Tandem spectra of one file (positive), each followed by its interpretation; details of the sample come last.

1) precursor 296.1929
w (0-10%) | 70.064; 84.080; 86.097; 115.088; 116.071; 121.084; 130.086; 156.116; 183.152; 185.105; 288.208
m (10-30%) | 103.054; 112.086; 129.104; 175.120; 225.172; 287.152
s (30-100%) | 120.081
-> Tentative formulas, best first: C15H26N3O3+, score 0.16. By mass alone: 116.071 C5H10NO2+, 86.097 C5H12N+, 84.080 C5H10N+. RT = 2.3 min

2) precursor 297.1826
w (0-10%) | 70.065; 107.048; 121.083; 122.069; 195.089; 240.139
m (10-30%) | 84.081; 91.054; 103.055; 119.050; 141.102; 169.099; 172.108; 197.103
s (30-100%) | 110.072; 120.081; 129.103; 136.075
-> By mass alone: 84.081 C5H10N+, 70.065 C4H8N+. Possible markers: 84.081 (lysine or pipecolate immonium). RT = 2.4 min

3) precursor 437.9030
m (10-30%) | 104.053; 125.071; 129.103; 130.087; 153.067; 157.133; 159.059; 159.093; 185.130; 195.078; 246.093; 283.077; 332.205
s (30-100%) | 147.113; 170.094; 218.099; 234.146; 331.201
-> By mass alone: 130.087 C6H12NO2+. RT = 2.4 min

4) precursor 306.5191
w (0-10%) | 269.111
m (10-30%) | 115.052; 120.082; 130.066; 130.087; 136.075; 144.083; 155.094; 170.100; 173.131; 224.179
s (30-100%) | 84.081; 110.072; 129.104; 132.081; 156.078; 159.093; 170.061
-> By mass alone: 84.081 C5H10N+. Possible markers: 84.081 (lysine or pipecolate immonium). RT = 2.5 min

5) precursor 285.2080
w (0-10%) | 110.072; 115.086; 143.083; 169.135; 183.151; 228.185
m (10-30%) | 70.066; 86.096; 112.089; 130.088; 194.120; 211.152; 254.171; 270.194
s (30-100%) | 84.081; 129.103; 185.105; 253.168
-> By mass alone: 86.096 C5H12N+, 84.081 C5H10N+, 70.066 C4H8N+. Possible markers: 84.081 (lysine or pipecolate immonium), 70.066 (proline immonium). RT = 2.5 min

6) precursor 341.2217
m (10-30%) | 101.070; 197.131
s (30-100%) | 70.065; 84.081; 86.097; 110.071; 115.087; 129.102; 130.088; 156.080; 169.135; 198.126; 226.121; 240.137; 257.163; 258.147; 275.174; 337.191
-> Tentative formulas, best first: C21H29N2O2+, score 0.14. By mass alone: 115.087 C5H11N2O+, 86.097 C5H12N+, 70.065 C4H8N+. Possible markers: 86.097 (leucine or isoleucine immonium), 70.065 (proline immonium). RT = 2.5 min

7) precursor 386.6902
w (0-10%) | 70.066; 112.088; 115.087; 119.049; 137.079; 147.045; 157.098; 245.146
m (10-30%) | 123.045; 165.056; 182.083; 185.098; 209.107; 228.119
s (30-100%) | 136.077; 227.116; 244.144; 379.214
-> By mass alone: 115.087 C5H11N2O+, 70.066 C4H8N+. RT = 2.5 min

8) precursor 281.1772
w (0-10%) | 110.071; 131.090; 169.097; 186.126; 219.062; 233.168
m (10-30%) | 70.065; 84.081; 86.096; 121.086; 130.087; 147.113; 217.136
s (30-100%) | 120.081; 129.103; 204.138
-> By mass alone: 86.096 C5H12N+, 84.081 C5H10N+, 70.065 C4H8N+. Possible markers: 86.096 (leucine or isoleucine immonium), 84.081 (lysine or pipecolate immonium), 70.065 (proline immonium). RT = 2.5 min

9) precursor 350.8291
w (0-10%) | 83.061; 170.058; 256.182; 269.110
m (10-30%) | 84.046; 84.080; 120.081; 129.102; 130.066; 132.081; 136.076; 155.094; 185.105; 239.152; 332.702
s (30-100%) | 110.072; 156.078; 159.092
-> By mass alone: 84.080 C5H10N+, 83.061 C4H7N2+. RT = 2.6 min

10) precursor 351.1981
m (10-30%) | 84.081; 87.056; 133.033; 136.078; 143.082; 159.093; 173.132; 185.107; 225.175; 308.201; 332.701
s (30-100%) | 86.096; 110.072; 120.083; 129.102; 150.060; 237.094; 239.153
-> By mass alone: 87.056 C3H7N2O+, 86.096 C5H12N+, 84.081 C5H10N+. Possible markers: 86.096 (leucine or isoleucine immonium), 84.081 (lysine or pipecolate immonium). RT = 2.6 min

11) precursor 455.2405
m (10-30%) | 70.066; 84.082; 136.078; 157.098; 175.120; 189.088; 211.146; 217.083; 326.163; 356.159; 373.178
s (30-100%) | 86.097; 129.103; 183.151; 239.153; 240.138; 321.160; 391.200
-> Best ion formula, uncertain: C19H36N4NaO7+. Another ion of the same compound would help confirm this. RT = 2.6 min

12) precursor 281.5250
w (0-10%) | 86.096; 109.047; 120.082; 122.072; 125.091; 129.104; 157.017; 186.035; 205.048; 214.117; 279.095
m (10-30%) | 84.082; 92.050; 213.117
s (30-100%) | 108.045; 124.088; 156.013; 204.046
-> Unassigned. RT = 2.7 min

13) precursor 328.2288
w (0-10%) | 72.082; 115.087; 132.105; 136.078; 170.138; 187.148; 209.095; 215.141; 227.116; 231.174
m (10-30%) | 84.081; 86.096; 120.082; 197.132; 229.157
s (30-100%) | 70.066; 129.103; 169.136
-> Best ion formula, uncertain: C14H34NO7+. The call may need more than this one scan. Some main peaks are unassigned, so the spectrum may be mixed. RT = 2.7 min

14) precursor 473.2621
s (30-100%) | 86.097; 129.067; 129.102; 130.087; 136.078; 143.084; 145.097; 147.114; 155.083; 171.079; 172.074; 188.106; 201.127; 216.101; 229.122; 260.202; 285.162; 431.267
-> By mass alone: 86.097 C5H12N+. Possible markers: 86.097 (leucine or isoleucine immonium). RT = 2.7 min

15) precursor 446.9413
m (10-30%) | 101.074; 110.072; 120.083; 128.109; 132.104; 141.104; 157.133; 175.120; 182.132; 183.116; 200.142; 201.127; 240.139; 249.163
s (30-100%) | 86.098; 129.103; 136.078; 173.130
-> By mass alone: 86.098 C5H12N+. Possible markers: 86.098 (leucine or isoleucine immonium). RT = 2.8 min

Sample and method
Organism: Mus musculus
Acquired on: impact
Preparation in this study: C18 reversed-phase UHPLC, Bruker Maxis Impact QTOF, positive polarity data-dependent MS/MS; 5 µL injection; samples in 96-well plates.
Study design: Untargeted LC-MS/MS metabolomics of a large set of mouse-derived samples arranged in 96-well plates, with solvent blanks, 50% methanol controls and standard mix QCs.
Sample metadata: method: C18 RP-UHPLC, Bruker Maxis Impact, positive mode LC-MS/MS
Tags: GNPS, Metabolomics, mus musculus
Repository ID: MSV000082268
